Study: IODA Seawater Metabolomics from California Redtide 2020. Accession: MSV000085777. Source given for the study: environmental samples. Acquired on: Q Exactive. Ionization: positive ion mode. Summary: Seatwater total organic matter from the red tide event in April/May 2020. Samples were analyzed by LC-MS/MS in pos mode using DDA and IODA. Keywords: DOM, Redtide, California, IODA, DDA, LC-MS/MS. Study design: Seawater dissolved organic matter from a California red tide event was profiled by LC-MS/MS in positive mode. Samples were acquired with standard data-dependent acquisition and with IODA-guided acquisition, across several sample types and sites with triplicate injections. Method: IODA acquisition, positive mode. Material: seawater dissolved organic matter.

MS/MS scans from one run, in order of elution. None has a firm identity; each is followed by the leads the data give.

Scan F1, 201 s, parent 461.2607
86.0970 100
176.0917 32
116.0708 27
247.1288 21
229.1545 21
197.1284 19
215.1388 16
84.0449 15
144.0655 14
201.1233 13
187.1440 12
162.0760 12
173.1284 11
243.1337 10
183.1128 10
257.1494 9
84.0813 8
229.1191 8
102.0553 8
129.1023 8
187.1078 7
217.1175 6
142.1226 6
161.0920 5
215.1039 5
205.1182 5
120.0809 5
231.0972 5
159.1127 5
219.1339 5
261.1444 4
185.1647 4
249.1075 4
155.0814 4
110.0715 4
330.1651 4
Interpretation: Best ion formula, uncertain: C20H37N4O8+. Confidence 0.61.
Peak assignments: 84.0449: C4H6NO+ | 84.0813: C5H10N+ | 86.0970: C5H12N+ | 102.0553: C4H8NO2+ | 116.0708: C5H10NO2+ | 120.0809: C8H10N+ | 129.1023: C6H13N2O+ | 142.1226: C8H16NO+ | 144.0655: C6H10NO3+ | 155.0814: C7H11N2O2+ | 159.1127: C7H15N2O2+ | 161.0920: C6H13N2O3+ | 162.0760: C6H12NO4+ | 173.1284: C8H17N2O2+ | 176.0917: C7H14NO4+ | 183.1128: C9H15N2O2+ | 185.1647: C10H21N2O+ | 187.1078: C8H15N2O3+ | 187.1440: C9H19N2O2+ | 197.1284: C10H17N2O2+ | 201.1233: C9H17N2O3+ | 205.1182: C8H17N2O4+ | 215.1388: C10H19N2O3+ | 219.1339: C9H19N2O4+ | 229.1191: C10H17N2O4+ | 229.1545: C11H21N2O3+ | 231.0972: C9H15N2O5+ | 243.1337: C11H19N2O4+ | 247.1288: C10H19N2O5+ | 249.1075: C9H17N2O6+ | 257.1494: C12H21N2O4+ | 261.1444: C11H21N2O5+

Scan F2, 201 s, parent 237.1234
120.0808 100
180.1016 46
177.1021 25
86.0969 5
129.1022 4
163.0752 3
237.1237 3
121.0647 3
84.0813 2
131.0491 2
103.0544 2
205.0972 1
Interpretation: [M+H]+ of C12H16N2O3; probably methyl (2S)-2-[(2-aminoacetyl)amino]-3-phenylpropanoate, COC(=O)C(Cc1ccccc1)NC(=O)CN or a near isomer. Class: Carboxylic acids and derivatives. Confidence 0.75.
Peak assignments: 86.0969: C5H12N+ | 120.0808: C8H10N+ | 177.1021: C10H13N2O+ (loss of C2H4O2) | 180.1016: C10H14NO2+ (loss of C2H3NO) | 237.1237: C12H17N2O3+ (precursor)
Ranked candidates for C12H16N2O3 [M+H]+: methyl (2S)-2-[(2-aminoacetyl)amino]-3-phenylpropanoate, COC(=O)C(Cc1ccccc1)NC(=O)CN (75%) | other (25%)

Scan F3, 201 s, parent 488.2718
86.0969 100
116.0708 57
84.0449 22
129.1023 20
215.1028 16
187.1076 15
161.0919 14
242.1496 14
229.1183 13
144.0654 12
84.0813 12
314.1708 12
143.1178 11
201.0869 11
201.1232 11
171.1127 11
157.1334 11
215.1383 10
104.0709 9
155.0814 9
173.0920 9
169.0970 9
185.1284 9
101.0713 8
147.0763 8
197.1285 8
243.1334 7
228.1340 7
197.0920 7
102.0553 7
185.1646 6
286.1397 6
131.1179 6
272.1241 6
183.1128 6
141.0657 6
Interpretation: C21H38N5O8+; most likely C21H37N5O8 as [M+H]+. No structure assigned. A better scan would help confirm this. Confidence 0.74.
Peak assignments: 84.0449: C4H6NO+ | 84.0813: C5H10N+ | 86.0969: C5H12N+ | 101.0713: C4H9N2O+ | 102.0553: C4H8NO2+ | 104.0709: C4H10NO2+ | 116.0708: C5H10NO2+ | 129.1023: C6H13N2O+ | 131.1179: C6H15N2O+ | 141.0657: C6H9N2O2+ | 143.1178: C7H15N2O+ | 144.0654: C6H10NO3+ | 147.0763: C5H11N2O3+ | 155.0814: C7H11N2O2+ | 157.1334: C8H17N2O+ | 161.0919: C6H13N2O3+ | 169.0970: C8H13N2O2+ | 171.1127: C8H15N2O2+ | 173.0920: C7H13N2O3+ | 183.1128: C9H15N2O2+ | 185.1284: C9H17N2O2+ | 185.1646: C10H21N2O+ | 187.1076: C8H15N2O3+ | 197.0920: C9H13N2O3+ | 197.1285: C10H17N2O2+ | 201.0869: C8H13N2O4+ | 201.1232: C9H17N2O3+ | 215.1028: C9H15N2O4+ | 228.1340: C10H18N3O3+ | 229.1183: C10H17N2O4+ | 242.1496: C11H20N3O3+ | 243.1334: C11H19N2O4+ | 272.1241: C11H18N3O5+ | 286.1397: C12H20N3O5+ | 314.1708: C14H24N3O5+

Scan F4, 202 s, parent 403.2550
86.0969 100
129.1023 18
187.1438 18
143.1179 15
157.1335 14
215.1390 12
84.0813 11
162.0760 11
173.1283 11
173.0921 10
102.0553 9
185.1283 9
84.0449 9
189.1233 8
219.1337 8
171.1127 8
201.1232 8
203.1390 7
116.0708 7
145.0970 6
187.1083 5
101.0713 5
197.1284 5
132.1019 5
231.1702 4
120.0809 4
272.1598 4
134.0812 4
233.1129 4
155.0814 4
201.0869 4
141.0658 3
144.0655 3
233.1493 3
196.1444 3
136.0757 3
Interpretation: C18H35N4O6+; most likely C18H34N4O6 as [M+H]+. No structure assigned. A better scan would help confirm this. Confidence 0.75.
Peak assignments: 84.0449: C4H6NO+ | 84.0813: C5H10N+ | 86.0969: C5H12N+ | 101.0713: C4H9N2O+ | 102.0553: C4H8NO2+ | 116.0708: C5H10NO2+ | 120.0809: C8H10N+ | 129.1023: C6H13N2O+ | 132.1019: C6H14NO2+ | 134.0812: C5H12NO3+ | 143.1179: C7H15N2O+ | 145.0970: C6H13N2O2+ | 155.0814: C7H11N2O2+ | 157.1335: C8H17N2O+ | 162.0760: C6H12NO4+ | 171.1127: C8H15N2O2+ | 173.0921: C7H13N2O3+ | 173.1283: C8H17N2O2+ | 185.1283: C9H17N2O2+ | 187.1083: C8H15N2O3+ | 187.1438: C9H19N2O2+ | 189.1233: C8H17N2O3+ | 197.1284: C10H17N2O2+ | 201.1232: C9H17N2O3+ | 203.1390: C9H19N2O3+ | 215.1390: C10H19N2O3+ | 219.1337: C9H19N2O4+ | 231.1702: C11H23N2O3+ | 233.1129: C9H17N2O5+ | 272.1598: C12H22N3O4+

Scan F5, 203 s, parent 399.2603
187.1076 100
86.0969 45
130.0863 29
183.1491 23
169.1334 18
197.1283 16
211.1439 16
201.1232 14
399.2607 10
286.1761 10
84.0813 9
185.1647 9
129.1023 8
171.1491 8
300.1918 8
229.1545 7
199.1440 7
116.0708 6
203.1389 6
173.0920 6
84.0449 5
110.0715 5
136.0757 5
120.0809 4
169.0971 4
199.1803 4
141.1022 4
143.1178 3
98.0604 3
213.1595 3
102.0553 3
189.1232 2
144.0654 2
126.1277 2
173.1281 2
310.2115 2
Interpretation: Tentatively CCC(C)C(N)C(=O)NC(C)C(=O)NC(C(=O)N1CCCC1C(=O)O)C(C)C or a related isomer (C19H34N4O5, [M+H]+). Class: Polypeptides. Confidence 0.50.
Peak assignments: 84.0449: C4H6NO+ | 84.0813: C5H10N+ | 86.0969: C5H12N+ | 110.0715: C5H8N3+ | 116.0708: C5H10NO2+ | 120.0809: C8H10N+ | 129.1023: C6H13N2O+ | 130.0863: C6H12NO2+ | 136.0757: C8H10NO+ | 169.0971: C8H13N2O2+ | 169.1334: C9H17N2O+ | 171.1491: C9H19N2O+ | 173.0920: C7H13N2O3+ | 183.1491: C10H19N2O+ | 185.1647: C10H21N2O+ | 187.1076: C8H15N2O3+ | 197.1283: C10H17N2O2+ | 199.1440: C10H19N2O2+ | 201.1232: C9H17N2O3+ | 203.1389: C9H19N2O3+ | 211.1439: C11H19N2O2+ | 229.1545: C11H21N2O3+ | 286.1761: C13H24N3O4+ | 300.1918: C14H26N3O4+ (loss of C5H9NO) | 399.2607: C19H35N4O5+ (precursor)

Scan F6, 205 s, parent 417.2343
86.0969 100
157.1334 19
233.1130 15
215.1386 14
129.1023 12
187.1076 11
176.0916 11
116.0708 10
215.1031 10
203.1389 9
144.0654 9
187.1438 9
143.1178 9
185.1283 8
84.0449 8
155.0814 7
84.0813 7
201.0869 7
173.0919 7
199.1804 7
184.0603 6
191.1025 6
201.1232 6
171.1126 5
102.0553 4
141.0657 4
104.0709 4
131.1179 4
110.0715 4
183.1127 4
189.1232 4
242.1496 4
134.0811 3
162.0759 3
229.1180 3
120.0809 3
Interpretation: C18H33N4O7+; most likely C18H32N4O7 as [M+H]+. No structure assigned. Confidence 0.86.
Peak assignments: 84.0449: C4H6NO+ | 84.0813: C5H10N+ | 86.0969: C5H12N+ | 102.0553: C4H8NO2+ | 104.0709: C4H10NO2+ | 116.0708: C5H10NO2+ | 129.1023: C6H13N2O+ | 131.1179: C6H15N2O+ | 141.0657: C6H9N2O2+ | 143.1178: C7H15N2O+ | 144.0654: C6H10NO3+ | 155.0814: C7H11N2O2+ | 157.1334: C8H17N2O+ | 171.1126: C8H15N2O2+ | 173.0919: C7H13N2O3+ | 176.0916: C7H14NO4+ | 184.0603: C8H10NO4+ | 185.1283: C9H17N2O2+ | 187.1076: C8H15N2O3+ | 187.1438: C9H19N2O2+ | 191.1025: C7H15N2O4+ | 199.1804: C11H23N2O+ | 201.0869: C8H13N2O4+ | 201.1232: C9H17N2O3+ | 203.1389: C9H19N2O3+ | 215.1031: C9H15N2O4+ | 215.1386: C10H19N2O3+ | 233.1130: C9H17N2O5+

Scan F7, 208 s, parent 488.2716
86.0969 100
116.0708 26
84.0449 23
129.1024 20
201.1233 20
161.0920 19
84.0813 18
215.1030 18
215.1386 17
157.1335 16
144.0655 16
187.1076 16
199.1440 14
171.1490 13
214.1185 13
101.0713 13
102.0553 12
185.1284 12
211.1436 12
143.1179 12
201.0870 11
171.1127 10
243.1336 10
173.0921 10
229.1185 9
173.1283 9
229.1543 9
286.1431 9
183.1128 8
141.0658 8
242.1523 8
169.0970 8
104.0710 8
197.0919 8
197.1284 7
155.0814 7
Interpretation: C21H38N5O8+; most likely C21H37N5O8 as [M+H]+. No structure assigned. A better scan would help confirm this. Confidence 0.76.
Peak assignments: 84.0449: C4H6NO+ | 84.0813: C5H10N+ | 86.0969: C5H12N+ | 101.0713: C4H9N2O+ | 102.0553: C4H8NO2+ | 104.0710: C4H10NO2+ | 116.0708: C5H10NO2+ | 129.1024: C6H13N2O+ | 141.0658: C6H9N2O2+ | 143.1179: C7H15N2O+ | 144.0655: C6H10NO3+ | 155.0814: C7H11N2O2+ | 157.1335: C8H17N2O+ | 161.0920: C6H13N2O3+ | 169.0970: C8H13N2O2+ | 171.1127: C8H15N2O2+ | 171.1490: C9H19N2O+ | 173.0921: C7H13N2O3+ | 173.1283: C8H17N2O2+ | 183.1128: C9H15N2O2+ | 185.1284: C9H17N2O2+ | 187.1076: C8H15N2O3+ | 197.0919: C9H13N2O3+ | 197.1284: C10H17N2O2+ | 199.1440: C10H19N2O2+ | 201.0870: C8H13N2O4+ | 201.1233: C9H17N2O3+ | 211.1436: C11H19N2O2+ | 214.1185: C9H16N3O3+ | 215.1030: C9H15N2O4+ | 215.1386: C10H19N2O3+ | 229.1185: C10H17N2O4+ | 229.1543: C11H21N2O3+ | 243.1336: C11H19N2O4+

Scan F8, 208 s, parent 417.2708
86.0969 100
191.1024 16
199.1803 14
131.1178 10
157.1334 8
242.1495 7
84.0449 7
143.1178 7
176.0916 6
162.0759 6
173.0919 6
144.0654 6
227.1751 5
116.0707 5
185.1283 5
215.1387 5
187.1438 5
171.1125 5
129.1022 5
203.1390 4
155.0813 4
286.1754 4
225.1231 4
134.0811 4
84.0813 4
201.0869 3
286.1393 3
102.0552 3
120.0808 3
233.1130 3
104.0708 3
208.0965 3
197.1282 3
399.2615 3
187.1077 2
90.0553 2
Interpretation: C19H37N4O6+; most likely C19H36N4O6 as [M+H]+. No structure assigned. Confidence 0.77.
Peak assignments: 84.0449: C4H6NO+ | 86.0969: C5H12N+ | 116.0707: C5H10NO2+ | 129.1022: C6H13N2O+ | 131.1178: C6H15N2O+ | 143.1178: C7H15N2O+ | 144.0654: C6H10NO3+ | 157.1334: C8H17N2O+ | 162.0759: C6H12NO4+ | 171.1125: C8H15N2O2+ | 173.0919: C7H13N2O3+ | 176.0916: C7H14NO4+ | 185.1283: C9H17N2O2+ | 187.1438: C9H19N2O2+ | 191.1024: C7H15N2O4+ | 199.1803: C11H23N2O+ | 215.1387: C10H19N2O3+ | 227.1751: C12H23N2O2+ | 242.1495: C11H20N3O3+

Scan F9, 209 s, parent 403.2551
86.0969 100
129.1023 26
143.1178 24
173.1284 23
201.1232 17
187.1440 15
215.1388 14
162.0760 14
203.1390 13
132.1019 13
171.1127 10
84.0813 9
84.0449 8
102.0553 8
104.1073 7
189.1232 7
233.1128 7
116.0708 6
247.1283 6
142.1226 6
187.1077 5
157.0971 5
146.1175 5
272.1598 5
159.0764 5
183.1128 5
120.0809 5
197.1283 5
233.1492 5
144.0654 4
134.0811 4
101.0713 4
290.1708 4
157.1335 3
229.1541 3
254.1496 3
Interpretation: Best ion formula, uncertain: C18H35N4O6+. Confidence 0.60.
Peak assignments: 84.0449: C4H6NO+ | 84.0813: C5H10N+ | 86.0969: C5H12N+ | 102.0553: C4H8NO2+ | 104.1073: C5H14NO+ | 116.0708: C5H10NO2+ | 120.0809: C8H10N+ | 129.1023: C6H13N2O+ | 132.1019: C6H14NO2+ | 134.0811: C5H12NO3+ | 142.1226: C8H16NO+ | 143.1178: C7H15N2O+ | 144.0654: C6H10NO3+ | 146.1175: C7H16NO2+ | 157.0971: C7H13N2O2+ | 159.0764: C6H11N2O3+ | 162.0760: C6H12NO4+ | 171.1127: C8H15N2O2+ | 173.1284: C8H17N2O2+ | 183.1128: C9H15N2O2+ | 187.1077: C8H15N2O3+ | 187.1440: C9H19N2O2+ | 189.1232: C8H17N2O3+ | 197.1283: C10H17N2O2+ | 201.1232: C9H17N2O3+ | 203.1390: C9H19N2O3+ | 215.1388: C10H19N2O3+ | 233.1128: C9H17N2O5+ | 233.1492: C10H21N2O4+ | 247.1283: C10H19N2O5+

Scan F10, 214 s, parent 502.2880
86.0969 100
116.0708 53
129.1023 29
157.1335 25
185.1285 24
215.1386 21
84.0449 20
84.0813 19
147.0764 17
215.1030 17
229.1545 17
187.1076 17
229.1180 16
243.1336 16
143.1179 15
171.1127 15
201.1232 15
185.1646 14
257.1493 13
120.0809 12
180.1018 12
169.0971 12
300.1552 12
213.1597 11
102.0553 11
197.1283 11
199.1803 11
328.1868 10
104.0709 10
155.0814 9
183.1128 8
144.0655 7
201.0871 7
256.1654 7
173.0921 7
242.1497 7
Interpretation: C22H40N5O8+; most likely C22H39N5O8 as [M+H]+. No structure assigned. A better scan would help confirm this. Confidence 0.75.
Peak assignments: 84.0449: C4H6NO+ | 84.0813: C5H10N+ | 86.0969: C5H12N+ | 102.0553: C4H8NO2+ | 104.0709: C4H10NO2+ | 116.0708: C5H10NO2+ | 120.0809: C8H10N+ | 129.1023: C6H13N2O+ | 143.1179: C7H15N2O+ | 144.0655: C6H10NO3+ | 147.0764: C5H11N2O3+ | 155.0814: C7H11N2O2+ | 157.1335: C8H17N2O+ | 169.0971: C8H13N2O2+ | 171.1127: C8H15N2O2+ | 173.0921: C7H13N2O3+ | 180.1018: C10H14NO2+ | 183.1128: C9H15N2O2+ | 185.1285: C9H17N2O2+ | 185.1646: C10H21N2O+ | 187.1076: C8H15N2O3+ | 197.1283: C10H17N2O2+ | 199.1803: C11H23N2O+ | 201.0871: C8H13N2O4+ | 201.1232: C9H17N2O3+ | 213.1597: C11H21N2O2+ | 215.1030: C9H15N2O4+ | 215.1386: C10H19N2O3+ | 229.1180: C10H17N2O4+ | 229.1545: C11H21N2O3+ | 242.1497: C11H20N3O3+ | 243.1336: C11H19N2O4+ | 256.1654: C12H22N3O3+ | 257.1493: C12H21N2O4+ | 300.1552: C13H22N3O5+ | 328.1868: C15H26N3O5+

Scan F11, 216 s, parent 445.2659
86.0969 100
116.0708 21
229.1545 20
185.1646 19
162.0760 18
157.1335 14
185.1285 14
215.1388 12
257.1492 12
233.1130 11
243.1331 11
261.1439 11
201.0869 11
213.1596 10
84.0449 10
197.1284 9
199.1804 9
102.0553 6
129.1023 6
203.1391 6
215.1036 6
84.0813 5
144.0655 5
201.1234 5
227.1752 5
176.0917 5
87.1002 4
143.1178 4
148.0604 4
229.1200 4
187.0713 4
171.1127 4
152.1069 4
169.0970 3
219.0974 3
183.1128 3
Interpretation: C20H37N4O7+; most likely C20H36N4O7 as [M+H]+. No structure assigned. Confidence 0.81.
Peak assignments: 84.0449: C4H6NO+ | 84.0813: C5H10N+ | 86.0969: C5H12N+ | 102.0553: C4H8NO2+ | 116.0708: C5H10NO2+ | 129.1023: C6H13N2O+ | 143.1178: C7H15N2O+ | 144.0655: C6H10NO3+ | 157.1335: C8H17N2O+ | 162.0760: C6H12NO4+ | 176.0917: C7H14NO4+ | 185.1285: C9H17N2O2+ | 185.1646: C10H21N2O+ | 197.1284: C10H17N2O2+ | 199.1804: C11H23N2O+ | 201.0869: C8H13N2O4+ | 201.1234: C9H17N2O3+ | 203.1391: C9H19N2O3+ | 213.1596: C11H21N2O2+ | 215.1036: C9H15N2O4+ | 215.1388: C10H19N2O3+ | 227.1752: C12H23N2O2+ | 229.1545: C11H21N2O3+ | 233.1130: C9H17N2O5+ | 257.1492: C12H21N2O4+ | 261.1439: C11H21N2O5+

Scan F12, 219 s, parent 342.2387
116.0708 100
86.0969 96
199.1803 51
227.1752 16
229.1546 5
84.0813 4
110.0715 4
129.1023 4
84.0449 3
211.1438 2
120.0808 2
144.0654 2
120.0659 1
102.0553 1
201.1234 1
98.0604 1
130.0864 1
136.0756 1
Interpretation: Tentatively Ile-Ile-Pro, CCC(C)C(N)C(=O)NC(C(=O)N1CCCC1C(=O)O)C(C)CC or a related isomer (C17H31N3O4, [M+H]+). Confidence 0.52.
Peak assignments: 84.0813: C5H10N+ | 86.0969: C5H12N+ | 116.0708: C5H10NO2+ | 199.1803: C11H23N2O+ | 227.1752: C12H23N2O2+ | 229.1546: C11H21N2O3+
Ranked candidates for C17H31N3O4 [M+H]+: Ile-Ile-Pro, CCC(C)C(N)C(=O)NC(C(=O)N1CCCC1C(=O)O)C(C)CC (25%) | Ile-Leu-Pro, CCC(C)C(N)C(=O)NC(CC(C)C)C(=O)N1CCCC1C(=O)O (8%) | Leu-Ile-Pro, CCC(C)C(NC(=O)C(N)CC(C)C)C(=O)N1CCCC1C(=O)O (5%) | Leu-Leu-Pro, CC(C)CC(N)C(=O)NC(CC(C)C)C(=O)N1CCCC1C(=O)O (5%) | other (57%)

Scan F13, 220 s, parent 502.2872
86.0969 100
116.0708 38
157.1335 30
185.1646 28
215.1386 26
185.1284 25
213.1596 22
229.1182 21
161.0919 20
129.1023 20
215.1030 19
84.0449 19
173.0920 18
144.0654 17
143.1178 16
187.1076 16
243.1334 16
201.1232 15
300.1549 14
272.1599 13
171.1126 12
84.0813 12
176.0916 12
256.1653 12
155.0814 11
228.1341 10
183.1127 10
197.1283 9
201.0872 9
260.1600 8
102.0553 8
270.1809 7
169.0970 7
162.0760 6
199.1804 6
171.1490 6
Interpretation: C22H40N5O8+; most likely C22H39N5O8 as [M+H]+. No structure assigned. A better scan would help confirm this. Confidence 0.79.
Peak assignments: 84.0449: C4H6NO+ | 84.0813: C5H10N+ | 86.0969: C5H12N+ | 102.0553: C4H8NO2+ | 116.0708: C5H10NO2+ | 129.1023: C6H13N2O+ | 143.1178: C7H15N2O+ | 144.0654: C6H10NO3+ | 155.0814: C7H11N2O2+ | 157.1335: C8H17N2O+ | 161.0919: C6H13N2O3+ | 162.0760: C6H12NO4+ | 169.0970: C8H13N2O2+ | 171.1126: C8H15N2O2+ | 171.1490: C9H19N2O+ | 173.0920: C7H13N2O3+ | 176.0916: C7H14NO4+ | 183.1127: C9H15N2O2+ | 185.1284: C9H17N2O2+ | 185.1646: C10H21N2O+ | 187.1076: C8H15N2O3+ | 197.1283: C10H17N2O2+ | 199.1804: C11H23N2O+ | 201.0872: C8H13N2O4+ | 201.1232: C9H17N2O3+ | 213.1596: C11H21N2O2+ | 215.1030: C9H15N2O4+ | 215.1386: C10H19N2O3+ | 228.1341: C10H18N3O3+ | 229.1182: C10H17N2O4+ | 243.1334: C11H19N2O4+ | 256.1653: C12H22N3O3+ | 260.1600: C11H22N3O4+ | 270.1809: C13H24N3O3+ | 272.1599: C12H22N3O4+ | 300.1549: C13H22N3O5+

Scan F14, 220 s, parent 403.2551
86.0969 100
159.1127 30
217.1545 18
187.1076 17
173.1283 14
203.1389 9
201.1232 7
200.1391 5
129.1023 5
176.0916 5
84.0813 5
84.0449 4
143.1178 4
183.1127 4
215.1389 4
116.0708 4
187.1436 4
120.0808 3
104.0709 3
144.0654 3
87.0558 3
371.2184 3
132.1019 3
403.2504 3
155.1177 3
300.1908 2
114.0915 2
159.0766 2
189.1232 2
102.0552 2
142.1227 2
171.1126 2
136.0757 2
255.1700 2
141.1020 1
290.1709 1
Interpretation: C18H35N4O6+; most likely C18H34N4O6 as [M+H]+. No structure assigned. Confidence 0.81.
Peak assignments: 84.0449: C4H6NO+ | 84.0813: C5H10N+ | 86.0969: C5H12N+ | 129.1023: C6H13N2O+ | 143.1178: C7H15N2O+ | 159.1127: C7H15N2O2+ | 173.1283: C8H17N2O2+ | 176.0916: C7H14NO4+ | 183.1127: C9H15N2O2+ | 187.1076: C8H15N2O3+ | 200.1391: C9H18N3O2+ | 201.1232: C9H17N2O3+ | 203.1389: C9H19N2O3+ | 215.1389: C10H19N2O3+ | 217.1545: C10H21N2O3+

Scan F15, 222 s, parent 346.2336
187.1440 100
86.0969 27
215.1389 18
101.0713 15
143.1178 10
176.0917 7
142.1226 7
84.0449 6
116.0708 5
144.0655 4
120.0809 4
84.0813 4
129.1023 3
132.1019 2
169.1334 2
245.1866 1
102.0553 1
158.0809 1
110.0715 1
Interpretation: Tentatively Thr-Leu-Ile, CCC(C)C(NC(=O)C(CC(C)C)NC(=O)C(N)C(C)O)C(=O)O or a related isomer (C16H31N3O5, [M+H]+). Class: Polypeptides. Confidence 0.52.
Peak assignments: 84.0449: C4H6NO+ | 86.0969: C5H12N+ | 101.0713: C4H9N2O+ | 116.0708: C5H10NO2+ | 120.0809: C8H10N+ | 142.1226: C8H16NO+ | 143.1178: C7H15N2O+ | 144.0655: C6H10NO3+ | 176.0917: C7H14NO4+ | 187.1440: C9H19N2O2+ | 215.1389: C10H19N2O3+
Ranked candidates for C16H31N3O5 [M+H]+: Thr-Ile-Ile, CCC(C)C(NC(=O)C(NC(=O)C(N)C(C)O)C(C)CC)C(=O)O (13%) | Thr-Ile-Leu, CCC(C)C(NC(=O)C(N)C(C)O)C(=O)NC(CC(C)C)C(=O)O (7%) | Thr-Leu-Ile, CCC(C)C(NC(=O)C(CC(C)C)NC(=O)C(N)C(C)O)C(=O)O (5%) | other (75%)

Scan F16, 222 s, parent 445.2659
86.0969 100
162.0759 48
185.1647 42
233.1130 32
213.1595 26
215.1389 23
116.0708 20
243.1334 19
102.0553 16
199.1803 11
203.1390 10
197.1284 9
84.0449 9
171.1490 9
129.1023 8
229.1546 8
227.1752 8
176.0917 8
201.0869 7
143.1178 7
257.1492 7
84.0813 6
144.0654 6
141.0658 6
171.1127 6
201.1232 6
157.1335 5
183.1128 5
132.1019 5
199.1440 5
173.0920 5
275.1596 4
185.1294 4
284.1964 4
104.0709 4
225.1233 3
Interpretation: C20H37N4O7+; most likely C20H36N4O7 as [M+H]+. No structure assigned. A better scan would help confirm this. Confidence 0.93.
Peak assignments: 84.0449: C4H6NO+ | 84.0813: C5H10N+ | 86.0969: C5H12N+ | 102.0553: C4H8NO2+ | 116.0708: C5H10NO2+ | 129.1023: C6H13N2O+ | 132.1019: C6H14NO2+ | 141.0658: C6H9N2O2+ | 143.1178: C7H15N2O+ | 144.0654: C6H10NO3+ | 157.1335: C8H17N2O+ | 162.0759: C6H12NO4+ | 171.1127: C8H15N2O2+ | 171.1490: C9H19N2O+ | 173.0920: C7H13N2O3+ | 176.0917: C7H14NO4+ | 183.1128: C9H15N2O2+ | 185.1294: C9H17N2O2+ | 185.1647: C10H21N2O+ | 197.1284: C10H17N2O2+ | 199.1440: C10H19N2O2+ | 199.1803: C11H23N2O+ | 201.0869: C8H13N2O4+ | 201.1232: C9H17N2O3+ | 203.1390: C9H19N2O3+ | 213.1595: C11H21N2O2+ | 215.1389: C10H19N2O3+ | 227.1752: C12H23N2O2+ | 229.1546: C11H21N2O3+ | 233.1130: C9H17N2O5+ | 243.1334: C11H19N2O4+ | 257.1492: C12H21N2O4+ | 275.1596: C12H23N2O5+ | 284.1964: C14H26N3O3+
